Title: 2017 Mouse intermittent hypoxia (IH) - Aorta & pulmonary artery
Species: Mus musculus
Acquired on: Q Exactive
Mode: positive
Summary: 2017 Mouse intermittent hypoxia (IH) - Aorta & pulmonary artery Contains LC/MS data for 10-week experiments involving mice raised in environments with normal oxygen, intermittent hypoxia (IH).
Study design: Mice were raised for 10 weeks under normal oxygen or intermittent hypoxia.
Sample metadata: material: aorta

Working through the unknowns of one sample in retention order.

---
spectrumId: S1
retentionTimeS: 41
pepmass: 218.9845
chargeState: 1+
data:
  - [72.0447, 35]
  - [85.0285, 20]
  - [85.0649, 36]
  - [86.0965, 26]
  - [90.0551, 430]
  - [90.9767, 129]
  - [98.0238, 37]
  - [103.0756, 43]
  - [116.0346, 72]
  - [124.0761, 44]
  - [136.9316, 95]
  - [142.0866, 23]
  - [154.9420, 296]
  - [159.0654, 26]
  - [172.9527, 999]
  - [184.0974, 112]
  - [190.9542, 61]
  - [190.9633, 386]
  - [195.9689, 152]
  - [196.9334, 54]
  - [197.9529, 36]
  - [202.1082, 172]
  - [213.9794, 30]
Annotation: Likely inorganic or metal-containing ion. This scan alone may not settle the call.

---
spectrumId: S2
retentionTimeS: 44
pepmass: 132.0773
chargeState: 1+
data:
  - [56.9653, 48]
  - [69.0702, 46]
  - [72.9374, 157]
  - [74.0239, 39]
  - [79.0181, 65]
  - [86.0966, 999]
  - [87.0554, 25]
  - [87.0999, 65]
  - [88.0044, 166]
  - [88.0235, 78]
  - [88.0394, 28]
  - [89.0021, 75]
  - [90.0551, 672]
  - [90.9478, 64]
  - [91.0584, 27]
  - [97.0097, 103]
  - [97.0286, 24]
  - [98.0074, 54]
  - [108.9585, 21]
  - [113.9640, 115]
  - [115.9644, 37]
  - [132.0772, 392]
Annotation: Ion formula C4H10N3O2+; adduct and structure open. Much of the strong signal is not assigned to this ion.

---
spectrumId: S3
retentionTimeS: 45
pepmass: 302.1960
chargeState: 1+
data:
  - [62.0605, 65, "C2H8NO+"]
  - [81.0702, 66, "C6H9+"]
  - [84.0810, 30]
  - [84.9599, 105]
  - [86.0965, 27]
  - [102.0916, 999, "C5H12NO+"]
  - [103.0949, 66]
  - [123.1172, 241, "C9H15+"]
  - [124.1209, 30]
  - [128.1074, 29]
  - [159.0652, 26]
  - [199.9908, 38]
  - [237.9085, 43]
  - [256.8828, 90]
  - [302.1966, 495, "precursor"]
Annotation: Tentatively CC1(C)CC(OC(=O)CCC(=O)O)CC(C)(C)N1CCO (C15H27NO5, [M+H]+). This scan alone may not settle the call.
Candidates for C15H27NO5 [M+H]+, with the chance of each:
  CC1(C)CC(OC(=O)CCC(=O)O)CC(C)(C)N1CCO 54%
  CC1(C)CC(O)CC(C)(C)N1CCOC(=O)CCC(=O)O 4%
  CCON1C(C)(C)CC(OC(=O)CCC(=O)O)CC1(C)C 3%
  CC(O)N1C(C)(C)CC(OC(=O)CCC(=O)O)CC1(C)C 3%
  none of these 36%

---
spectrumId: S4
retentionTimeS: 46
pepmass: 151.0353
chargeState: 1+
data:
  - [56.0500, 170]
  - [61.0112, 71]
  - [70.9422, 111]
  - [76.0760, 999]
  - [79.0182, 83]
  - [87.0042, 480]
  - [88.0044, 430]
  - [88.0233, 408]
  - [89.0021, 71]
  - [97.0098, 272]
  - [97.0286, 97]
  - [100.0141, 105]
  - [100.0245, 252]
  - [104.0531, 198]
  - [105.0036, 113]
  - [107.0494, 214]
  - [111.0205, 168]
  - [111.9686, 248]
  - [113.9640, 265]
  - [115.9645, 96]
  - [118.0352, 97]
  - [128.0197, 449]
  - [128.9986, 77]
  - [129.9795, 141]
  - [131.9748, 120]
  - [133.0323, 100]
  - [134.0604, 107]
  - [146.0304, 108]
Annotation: Fragments with one fitting formula: 97.0286 C5H5O2+.

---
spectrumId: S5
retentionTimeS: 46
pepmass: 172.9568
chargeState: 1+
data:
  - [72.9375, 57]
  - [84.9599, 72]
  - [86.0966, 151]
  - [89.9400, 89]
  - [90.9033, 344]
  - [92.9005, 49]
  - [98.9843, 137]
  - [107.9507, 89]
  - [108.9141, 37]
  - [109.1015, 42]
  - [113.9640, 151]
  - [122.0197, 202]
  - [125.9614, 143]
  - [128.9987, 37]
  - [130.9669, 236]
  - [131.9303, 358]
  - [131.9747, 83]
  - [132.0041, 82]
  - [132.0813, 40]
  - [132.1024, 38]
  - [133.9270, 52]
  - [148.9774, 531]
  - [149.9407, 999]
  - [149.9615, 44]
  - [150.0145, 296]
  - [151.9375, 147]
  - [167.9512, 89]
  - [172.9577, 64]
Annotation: Likely inorganic or metal-containing ion.

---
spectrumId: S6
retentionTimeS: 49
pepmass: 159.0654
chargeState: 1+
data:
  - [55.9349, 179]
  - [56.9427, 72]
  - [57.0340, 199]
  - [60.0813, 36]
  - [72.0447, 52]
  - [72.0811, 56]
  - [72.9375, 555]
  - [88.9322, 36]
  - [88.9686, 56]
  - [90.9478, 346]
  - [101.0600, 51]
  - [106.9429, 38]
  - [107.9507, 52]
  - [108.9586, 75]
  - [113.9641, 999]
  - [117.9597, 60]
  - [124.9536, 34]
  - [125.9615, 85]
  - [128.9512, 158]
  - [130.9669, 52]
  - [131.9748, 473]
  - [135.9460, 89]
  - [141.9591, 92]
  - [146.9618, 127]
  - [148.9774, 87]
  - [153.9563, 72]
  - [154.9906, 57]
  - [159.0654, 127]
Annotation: Ion formula C7H11O4+; adduct and structure open. May be an in-source fragment. Much of the strong signal is not assigned to this ion.

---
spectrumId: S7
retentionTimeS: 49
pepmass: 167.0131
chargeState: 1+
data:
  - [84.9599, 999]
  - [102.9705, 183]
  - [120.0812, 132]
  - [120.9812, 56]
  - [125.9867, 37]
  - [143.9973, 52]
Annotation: Probably not a sample metabolite as such: calcium adduct ion, CaC5H7N2O2+.

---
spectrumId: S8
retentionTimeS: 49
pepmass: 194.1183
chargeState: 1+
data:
  - [58.0656, 179, "C3H8N+"]
  - [71.9523, 21]
  - [72.9374, 41]
  - [83.9299, 25]
  - [102.9482, 18]
  - [107.0494, 24, "C7H7O+"]
  - [111.9687, 29]
  - [113.9640, 338]
  - [118.0865, 34, "C5H12NO2+"]
  - [118.9434, 22]
  - [119.9513, 28]
  - [125.9647, 40]
  - [131.9513, 27]
  - [131.9748, 172]
  - [135.0446, 561, "C8H7O2+"]
  - [136.0480, 50]
  - [140.9518, 19]
  - [141.9708, 34]
  - [143.9751, 19]
  - [149.9619, 59]
  - [154.9418, 32]
  - [154.9905, 25]
  - [167.9722, 18]
  - [170.9733, 31]
  - [172.9527, 102]
  - [172.9780, 44]
  - [190.9636, 44]
  - [194.1184, 999, "precursor"]
Annotation: C11H16NO2+; most likely C11H15NO2 as [M+H]+. No structure assigned.

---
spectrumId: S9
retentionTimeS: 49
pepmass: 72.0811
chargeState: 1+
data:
  - [55.0548, 908, "C4H7+"]
  - [56.0500, 24]
  - [56.0581, 33]
  - [57.0578, 220]
  - [72.0811, 999, "precursor"]
Annotation: Ion formula C4H10N+; adduct and structure open. May be an in-source fragment.

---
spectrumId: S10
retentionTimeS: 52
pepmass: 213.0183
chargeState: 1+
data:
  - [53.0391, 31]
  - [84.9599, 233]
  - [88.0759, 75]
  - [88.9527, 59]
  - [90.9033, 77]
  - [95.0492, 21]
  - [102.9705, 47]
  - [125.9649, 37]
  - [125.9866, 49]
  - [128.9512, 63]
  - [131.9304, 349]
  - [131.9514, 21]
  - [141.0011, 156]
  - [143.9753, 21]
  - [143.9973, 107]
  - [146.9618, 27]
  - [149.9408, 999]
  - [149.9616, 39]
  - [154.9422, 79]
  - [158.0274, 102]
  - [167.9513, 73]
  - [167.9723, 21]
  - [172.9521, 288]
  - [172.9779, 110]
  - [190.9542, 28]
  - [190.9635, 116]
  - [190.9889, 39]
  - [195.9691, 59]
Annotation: Likely inorganic or metal-containing ion.

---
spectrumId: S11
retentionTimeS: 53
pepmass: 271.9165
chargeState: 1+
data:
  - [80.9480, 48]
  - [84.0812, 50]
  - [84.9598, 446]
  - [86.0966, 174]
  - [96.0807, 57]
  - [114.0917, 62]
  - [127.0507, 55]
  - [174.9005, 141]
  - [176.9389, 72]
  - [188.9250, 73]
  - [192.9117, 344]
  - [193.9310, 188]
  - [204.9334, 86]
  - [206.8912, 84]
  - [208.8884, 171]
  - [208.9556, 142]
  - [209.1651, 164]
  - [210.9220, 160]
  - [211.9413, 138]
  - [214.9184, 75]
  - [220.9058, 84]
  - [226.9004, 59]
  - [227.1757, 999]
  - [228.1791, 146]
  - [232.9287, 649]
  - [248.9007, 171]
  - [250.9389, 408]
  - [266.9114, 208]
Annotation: Likely inorganic or metal-containing ion.

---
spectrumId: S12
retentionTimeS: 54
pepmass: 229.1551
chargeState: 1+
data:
  - [60.0813, 135, "C3H10N+"]
  - [70.0655, 270, "C4H8N+"]
  - [72.0811, 117, "C4H10N+"]
  - [80.9481, 40]
  - [84.0809, 124, "C5H10N+"]
  - [84.9599, 43]
  - [86.0966, 924, "C5H12N+"]
  - [98.9843, 84]
  - [102.9705, 35]
  - [113.9639, 77]
  - [116.0710, 637, "C5H10NO2+"]
  - [118.0865, 67, "C5H12NO2+"]
  - [127.0329, 237]
  - [128.9513, 107]
  - [142.0868, 113, "C7H12NO2+"]
  - [163.9403, 78]
  - [165.9630, 39]
  - [183.1135, 74, "C9H15N2O2+"]
  - [186.1065, 150]
  - [187.9173, 104]
  - [188.9252, 96]
  - [189.0442, 39]
  - [193.9311, 102]
  - [205.9279, 113]
  - [206.8912, 142]
  - [207.0545, 34]
  - [211.9411, 161]
  - [229.1550, 999, "precursor"]
Annotation: C11H21N2O3+; most likely C11H20N2O3 as [M+H]+. No structure assigned. Likely class: Carboxylic acids and derivatives.
Candidates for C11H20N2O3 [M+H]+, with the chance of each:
  Leucylproline, CC(C)CC(N)C(=O)N1CCCC1C(=O)O 21%
  H-Ile-Pro-OH, CCC(C)C(N)C(=O)N1CCCC1C(=O)O 8%
  none of these 71%

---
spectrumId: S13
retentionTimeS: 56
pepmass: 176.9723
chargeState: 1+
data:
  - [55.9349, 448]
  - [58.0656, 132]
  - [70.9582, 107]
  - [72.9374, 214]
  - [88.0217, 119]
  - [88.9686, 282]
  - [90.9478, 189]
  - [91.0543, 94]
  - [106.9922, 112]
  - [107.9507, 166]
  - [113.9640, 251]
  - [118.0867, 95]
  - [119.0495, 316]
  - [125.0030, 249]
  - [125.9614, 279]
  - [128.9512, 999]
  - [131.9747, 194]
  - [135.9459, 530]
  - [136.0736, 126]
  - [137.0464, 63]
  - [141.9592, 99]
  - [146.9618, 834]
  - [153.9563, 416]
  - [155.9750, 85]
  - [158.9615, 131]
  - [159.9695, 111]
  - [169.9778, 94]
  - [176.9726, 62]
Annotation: Likely inorganic or metal-containing ion.

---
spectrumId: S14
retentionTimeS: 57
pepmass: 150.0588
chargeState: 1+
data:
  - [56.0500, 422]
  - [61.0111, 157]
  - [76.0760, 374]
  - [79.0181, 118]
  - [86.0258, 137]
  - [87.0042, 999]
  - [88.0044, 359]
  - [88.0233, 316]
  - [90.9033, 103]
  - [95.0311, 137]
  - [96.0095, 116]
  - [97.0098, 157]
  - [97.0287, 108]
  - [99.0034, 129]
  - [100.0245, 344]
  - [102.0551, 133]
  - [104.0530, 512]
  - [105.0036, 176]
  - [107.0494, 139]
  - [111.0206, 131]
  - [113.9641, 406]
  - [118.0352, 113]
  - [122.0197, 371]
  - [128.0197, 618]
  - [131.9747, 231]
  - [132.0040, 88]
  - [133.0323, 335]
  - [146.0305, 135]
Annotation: Ion formula C5H12NO2S+; adduct and structure open. Much of the strong signal is not assigned to this ion.

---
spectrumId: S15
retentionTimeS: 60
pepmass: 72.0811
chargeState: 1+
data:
  - [55.0548, 725, "C4H7+"]
  - [56.0500, 23]
  - [56.0581, 32]
  - [57.0578, 220]
  - [72.0811, 999, "precursor"]
Annotation: Ion formula C4H10N+; adduct and structure open.

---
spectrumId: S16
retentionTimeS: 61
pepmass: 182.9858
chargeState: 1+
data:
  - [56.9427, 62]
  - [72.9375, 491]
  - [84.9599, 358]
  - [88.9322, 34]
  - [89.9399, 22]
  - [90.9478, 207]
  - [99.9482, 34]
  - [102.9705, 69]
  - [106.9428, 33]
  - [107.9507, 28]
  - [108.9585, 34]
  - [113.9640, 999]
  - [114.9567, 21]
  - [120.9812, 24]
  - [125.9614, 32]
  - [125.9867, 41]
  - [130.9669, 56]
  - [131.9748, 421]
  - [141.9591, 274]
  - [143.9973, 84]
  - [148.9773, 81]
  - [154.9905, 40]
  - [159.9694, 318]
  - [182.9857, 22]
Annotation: Likely inorganic or metal-containing ion.

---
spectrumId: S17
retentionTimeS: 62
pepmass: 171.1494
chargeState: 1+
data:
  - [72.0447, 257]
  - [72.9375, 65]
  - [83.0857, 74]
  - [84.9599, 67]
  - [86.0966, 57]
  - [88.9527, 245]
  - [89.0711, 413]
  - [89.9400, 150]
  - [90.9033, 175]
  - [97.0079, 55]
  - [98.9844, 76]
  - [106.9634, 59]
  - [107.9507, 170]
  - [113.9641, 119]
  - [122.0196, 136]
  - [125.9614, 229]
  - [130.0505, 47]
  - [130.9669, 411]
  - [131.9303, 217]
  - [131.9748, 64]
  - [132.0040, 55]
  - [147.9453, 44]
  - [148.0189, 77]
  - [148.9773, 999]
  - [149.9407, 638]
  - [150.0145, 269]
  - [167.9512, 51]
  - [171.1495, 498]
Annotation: Ion formula probably C9H19N2O+. Much of the strong signal is not assigned to this ion.

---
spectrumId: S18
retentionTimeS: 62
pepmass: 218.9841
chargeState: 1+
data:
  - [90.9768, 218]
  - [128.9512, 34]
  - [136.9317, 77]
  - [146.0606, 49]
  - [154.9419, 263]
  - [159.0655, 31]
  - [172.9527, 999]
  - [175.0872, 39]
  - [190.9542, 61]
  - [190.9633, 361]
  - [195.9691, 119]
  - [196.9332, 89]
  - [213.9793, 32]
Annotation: Likely inorganic or metal-containing ion.

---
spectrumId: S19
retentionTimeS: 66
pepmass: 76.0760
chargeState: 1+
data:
  - [58.0293, 107]
  - [58.0656, 999, "C3H8N+"]
  - [59.0734, 942]
  - [60.0768, 37]
  - [76.0760, 517, "precursor"]
Annotation: Likely Trimethylamine N-oxide, C[N+](C)(C)[O-] (C3H9NO, [M+H]+).
Candidates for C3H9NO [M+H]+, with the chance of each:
  Trimethylamine N-oxide, C[N+](C)(C)[O-] 90%
  none of these 10%
